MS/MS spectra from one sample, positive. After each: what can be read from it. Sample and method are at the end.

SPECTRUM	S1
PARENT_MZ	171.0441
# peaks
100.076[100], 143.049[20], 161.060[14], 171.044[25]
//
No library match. No confident formula. Neutral losses: CO to 143.049. RT 18 s.

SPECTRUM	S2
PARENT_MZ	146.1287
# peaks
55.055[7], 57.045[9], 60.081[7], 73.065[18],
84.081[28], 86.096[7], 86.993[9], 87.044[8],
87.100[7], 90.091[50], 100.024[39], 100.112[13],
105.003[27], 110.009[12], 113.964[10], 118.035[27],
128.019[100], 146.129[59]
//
Tentative composition C6H16N3O+. RT 22 s.

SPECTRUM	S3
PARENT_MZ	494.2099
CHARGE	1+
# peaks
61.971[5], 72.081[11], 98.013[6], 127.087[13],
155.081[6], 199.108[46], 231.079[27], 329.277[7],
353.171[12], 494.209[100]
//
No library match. No confident formula. Small ions: 127.087 C6H11N2O+, 72.081 C4H10N+. RT 25 s.

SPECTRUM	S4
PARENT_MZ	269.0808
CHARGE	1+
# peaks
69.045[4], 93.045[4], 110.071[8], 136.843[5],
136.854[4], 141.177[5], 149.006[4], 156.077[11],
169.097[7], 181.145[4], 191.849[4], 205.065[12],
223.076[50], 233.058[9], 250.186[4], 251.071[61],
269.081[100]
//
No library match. Candidate ion formulas, none certain: C16H13O4+, score 0.98. Under C16H13O4+: assigned ions: 251.071 C16H11O3+, 223.076 C15H11O2+, 205.065 C15H9O+. Neutral losses: H2O to 251.071, CH2O2 to 223.076, CH2O2 + H2O to 205.065. RT 31 s.

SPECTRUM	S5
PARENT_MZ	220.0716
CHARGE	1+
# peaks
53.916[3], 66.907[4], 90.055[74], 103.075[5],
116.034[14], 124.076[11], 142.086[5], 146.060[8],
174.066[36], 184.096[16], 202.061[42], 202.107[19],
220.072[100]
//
Likely formula C10H9N3O3 ([M+H]+, ion C10H10N3O3+). Estimated probability 0.83. RT 35 s.
Peak assignments: 220.072 = precursor | 202.061 = C10H8N3O2+ | 174.066 = C9H8N3O+ | 146.060 = C9H8NO+ | 124.076 = C7H10NO+ | 116.034 = C4H6NO3+

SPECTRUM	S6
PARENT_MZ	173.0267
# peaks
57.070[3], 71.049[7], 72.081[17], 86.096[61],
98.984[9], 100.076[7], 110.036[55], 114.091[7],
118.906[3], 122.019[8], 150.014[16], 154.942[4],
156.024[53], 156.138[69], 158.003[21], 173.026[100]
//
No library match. No confident formula. Small ions: 71.049 C4H7O+. RT 36 s.

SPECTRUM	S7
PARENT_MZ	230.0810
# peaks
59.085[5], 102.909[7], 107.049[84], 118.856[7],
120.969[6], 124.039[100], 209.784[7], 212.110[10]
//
Likely formula C13H11NO3 ([M+H]+, ion C13H12NO3+). Estimated probability 0.75. RT 39 s.
Chance of each structure for C13H11NO3 [M+H]+: O=C(OCc1cccc(O)c1)c1cccnc1 (in silico) (0.12) | 5-[(4-hydroxyphenyl)methoxy]pyridine-2-carbaldehyde, O=Cc1ccc(OCc2ccc(O)cc2)cn1 (0.04) | O=C(OCc1ccc(O)cc1)c1cccnc1 (in silico) (0.03) | none of these (0.81)
Peak assignments: 124.039 = C6H6NO2+ | 107.049 = C7H7O+

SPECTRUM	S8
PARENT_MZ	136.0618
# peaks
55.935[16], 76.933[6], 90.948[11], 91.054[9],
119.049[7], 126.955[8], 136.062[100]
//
Tentative composition C5H6N5+. RT 58 s.

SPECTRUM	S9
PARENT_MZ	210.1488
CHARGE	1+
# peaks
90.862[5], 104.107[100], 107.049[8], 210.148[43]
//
Likely formula C12H19NO2 ([M+H]+, ion C12H20NO2+). Estimated probability 0.89. RT 66 s.
Peak assignments: 210.148 = precursor | 107.049 = C7H7O+ | 104.107 = C5H14NO+

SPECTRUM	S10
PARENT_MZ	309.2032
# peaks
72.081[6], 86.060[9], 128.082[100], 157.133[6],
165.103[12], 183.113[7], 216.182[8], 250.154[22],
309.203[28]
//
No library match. Candidate ion formulas, none certain: C14H25N6O2+, score 0.33. Small ions: 157.133 C8H17N2O+, 128.082 C5H10N3O+, 86.060 C4H8NO+, 72.081 C4H10N+. RT 71 s.

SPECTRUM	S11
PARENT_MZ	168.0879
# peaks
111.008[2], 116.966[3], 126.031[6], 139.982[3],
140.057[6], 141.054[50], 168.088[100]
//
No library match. No confident formula. Neutral losses: C2H4 to 140.057. RT 72 s.

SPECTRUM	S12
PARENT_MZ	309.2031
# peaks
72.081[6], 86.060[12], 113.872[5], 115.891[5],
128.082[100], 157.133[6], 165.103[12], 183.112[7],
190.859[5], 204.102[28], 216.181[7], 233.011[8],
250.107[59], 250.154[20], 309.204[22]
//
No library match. No confident formula. Small ions: 128.082 C5H10N3O+, 86.060 C4H8NO+, 72.081 C4H10N+. RT 94 s.

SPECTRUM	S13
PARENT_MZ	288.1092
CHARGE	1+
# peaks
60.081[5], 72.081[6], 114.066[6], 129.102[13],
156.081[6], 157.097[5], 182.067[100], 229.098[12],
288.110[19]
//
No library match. Candidate ion formulas, none certain: C13H14N5O3+, score 0.80. The first would be C13H13N5O3 as [M+H]+. Under C13H14N5O3+: assigned ions: 182.067 C6H8N5O2+, 156.081 C11H10N+, 114.066 C4H8N3O+. RT 128 s.

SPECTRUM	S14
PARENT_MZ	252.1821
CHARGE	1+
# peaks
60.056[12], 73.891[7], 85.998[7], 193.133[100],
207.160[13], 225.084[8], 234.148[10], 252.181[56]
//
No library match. No confident formula. Neutral losses: CH3NO to 207.160. RT 135 s.

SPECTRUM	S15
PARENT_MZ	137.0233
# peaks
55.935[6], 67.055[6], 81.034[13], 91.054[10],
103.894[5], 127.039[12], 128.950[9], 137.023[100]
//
Composition C7H5O3+; not identified further. RT 137 s.

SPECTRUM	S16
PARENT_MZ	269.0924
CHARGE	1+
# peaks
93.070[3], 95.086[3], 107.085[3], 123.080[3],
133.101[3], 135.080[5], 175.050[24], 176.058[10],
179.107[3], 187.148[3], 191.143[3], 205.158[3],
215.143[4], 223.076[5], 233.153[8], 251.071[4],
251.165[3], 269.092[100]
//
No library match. No confident formula. Small ions: 135.080 C9H11O+, 123.080 C8H11O+, 107.085 C8H11+, 95.086 C7H11+, 93.070 C7H9+. RT 140 s.

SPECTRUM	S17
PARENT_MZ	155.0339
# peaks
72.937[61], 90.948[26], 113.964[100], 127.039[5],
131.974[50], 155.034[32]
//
Tentative composition C7H7O4+. This ion alone may not settle the call. Much of the strong signal is not assigned to this ion. RT 143 s.

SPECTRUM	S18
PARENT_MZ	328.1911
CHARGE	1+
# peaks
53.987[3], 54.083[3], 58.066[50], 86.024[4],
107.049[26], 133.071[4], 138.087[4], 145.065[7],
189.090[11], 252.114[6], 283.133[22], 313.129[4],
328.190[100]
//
Tentatively COc1ccc(CC2c3cc(O)c(OC)cc3CC[N+]2(C)C)cc1 or a related isomer (C20H26NO3, [M]+). Class: Isoquinolines and derivatives. Estimated probability 0.59. RT 153 s.
Peak assignments: 328.190 = precursor | 283.133 = C18H19O3+ | 252.114 = C17H16O2+• | 189.090 = C12H13O2+ | 145.065 = C10H9O+ | 107.049 = C7H7O+ | 86.024 = C3H4NO2+ | 58.066 = C3H8N+

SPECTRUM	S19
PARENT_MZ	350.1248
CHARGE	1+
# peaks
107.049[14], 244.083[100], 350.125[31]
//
Tentative composition C18H16N5O3+. Estimated probability 0.55. RT 154 s.
Chance of each structure for C18H15N5O3 [M+H]+: CC(=O)Nc1nonc1-c1nc2ccccc2n1Cc1ccc(O)cc1 (0.22) | none of these (0.78)
Peak assignments: 350.125 = precursor | 244.083 = C11H10N5O2+ | 107.049 = C7H7O+

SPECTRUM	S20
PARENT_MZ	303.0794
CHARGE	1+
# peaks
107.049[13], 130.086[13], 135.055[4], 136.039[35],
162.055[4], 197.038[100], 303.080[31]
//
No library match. Candidate ion formulas, none certain: C15H15N2O3S+, score 0.84. The first would be C15H14N2O3S as [M+H]+. Under C15H15N2O3S+: main product ions: 197.038 C8H9N2O2S+, 162.055 C9H8NO2+, 136.039 C7H6NO2+, 135.055 C7H7N2O+, 107.049 C7H7O+. RT 163 s.

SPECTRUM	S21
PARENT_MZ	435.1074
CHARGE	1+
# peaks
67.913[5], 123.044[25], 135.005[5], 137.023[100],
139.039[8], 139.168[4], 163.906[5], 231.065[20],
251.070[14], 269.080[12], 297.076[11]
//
Tentative composition C24H19O8+. Estimated probability 0.72. RT 171 s.
Peak assignments: 297.076 = C17H13O5+ | 269.080 = C16H13O4+ | 251.070 = C16H11O3+ | 231.065 = C13H11O4+ | 139.039 = C7H7O3+ | 137.023 = C7H5O3+ | 123.044 = C7H7O2+

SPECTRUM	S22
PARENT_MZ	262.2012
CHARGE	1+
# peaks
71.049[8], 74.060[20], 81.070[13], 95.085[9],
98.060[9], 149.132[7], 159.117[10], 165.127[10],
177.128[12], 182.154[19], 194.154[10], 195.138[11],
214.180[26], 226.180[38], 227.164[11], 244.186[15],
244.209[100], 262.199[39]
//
Tentative composition C13H28NO4+. Estimated probability 0.56. RT 175 s.
Peak assignments: 262.199 = precursor | 227.164 = C13H23O3+ | 226.180 = C13H24NO2+ | 214.180 = C12H24NO2+ | 195.138 = C12H19O2+ | 194.154 = C12H20NO+ | 182.154 = C11H20NO+ | 177.128 = C12H17O+ | 165.127 = C11H17O+ | 159.117 = C12H15+ | 98.060 = C5H8NO+ | 95.085 = C7H11+ | 81.070 = C6H9+ | 74.060 = C3H8NO+ | 71.049 = C4H7O+

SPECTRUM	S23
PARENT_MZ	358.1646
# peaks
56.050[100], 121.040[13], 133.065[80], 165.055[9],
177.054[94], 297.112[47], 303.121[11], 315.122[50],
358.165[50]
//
Tentative composition C20H24NO5+. Estimated probability 0.71. RT 175 s.
Peak assignments: 358.165 = precursor | 315.122 = C18H19O5+ | 297.112 = C18H17O4+ | 177.054 = C10H9O3+ | 165.055 = C9H9O3+ | 133.065 = C9H9O+ | 56.050 = C3H6N+

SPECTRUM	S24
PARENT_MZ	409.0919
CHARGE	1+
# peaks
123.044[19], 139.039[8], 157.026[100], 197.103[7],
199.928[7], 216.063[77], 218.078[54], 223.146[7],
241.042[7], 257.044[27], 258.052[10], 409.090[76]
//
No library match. No confident formula. Small ions: 139.039 C7H7O3+, 123.044 C7H7O2+. RT 179 s.

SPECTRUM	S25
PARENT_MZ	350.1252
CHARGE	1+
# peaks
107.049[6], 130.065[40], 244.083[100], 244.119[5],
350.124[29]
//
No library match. No confident formula. Small ions: 130.065 C9H8N+, 107.049 C7H7O+. RT 183 s.

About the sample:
Source given for the study: environmental samples
Acquired on: Q Exactive
Method: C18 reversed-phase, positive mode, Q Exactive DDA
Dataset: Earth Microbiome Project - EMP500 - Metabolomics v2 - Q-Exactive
